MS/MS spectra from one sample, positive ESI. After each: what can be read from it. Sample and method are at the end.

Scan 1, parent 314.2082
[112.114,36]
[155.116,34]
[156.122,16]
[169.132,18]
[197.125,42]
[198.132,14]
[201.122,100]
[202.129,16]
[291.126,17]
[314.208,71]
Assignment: Ion formula probably C15H28N3O4+. Retention time: 3.3 min.

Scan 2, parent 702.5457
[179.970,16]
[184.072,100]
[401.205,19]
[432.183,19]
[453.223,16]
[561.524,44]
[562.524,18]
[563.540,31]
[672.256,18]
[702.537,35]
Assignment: Ion formula probably C39H77NO7P+. Retention time: 10.8 min.

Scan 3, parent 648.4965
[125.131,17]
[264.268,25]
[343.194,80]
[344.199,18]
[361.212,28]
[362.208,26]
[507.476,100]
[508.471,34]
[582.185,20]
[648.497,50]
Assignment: Ion formula probably C35H71NO7P+. This scan alone may not settle the call. Retention time: 11.8 min.

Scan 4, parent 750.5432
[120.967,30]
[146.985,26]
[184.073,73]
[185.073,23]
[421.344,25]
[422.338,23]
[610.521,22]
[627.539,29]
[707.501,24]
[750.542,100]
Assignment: Ion formula probably C41H78NNaO7P+. Another ion of the same compound would help confirm this. Retention time: 12.7 min.
Annotated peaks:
750.542: C41H78NNaO7P+ precursor
707.501: C39H73NaO7P+ (loss of C2H5N)
146.985: C4H4O4P+
120.967: C2H2O4P+

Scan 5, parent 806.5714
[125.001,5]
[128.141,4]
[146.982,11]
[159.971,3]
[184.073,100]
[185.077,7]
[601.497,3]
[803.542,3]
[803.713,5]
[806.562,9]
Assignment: A weak lead: PC 38:6, C46H80NO8P, [M+H]+. This scan alone may not settle the call. Retention time: 12.9 min.
Annotated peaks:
806.562: C46H81NO8P+ precursor
184.073: C5H15NO4P+
125.001: C2H6O4P+

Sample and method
Source given for the study: mixed oral bacterial isolates
Mass spectrometer: maXis
Material: biofilm extract
Dataset: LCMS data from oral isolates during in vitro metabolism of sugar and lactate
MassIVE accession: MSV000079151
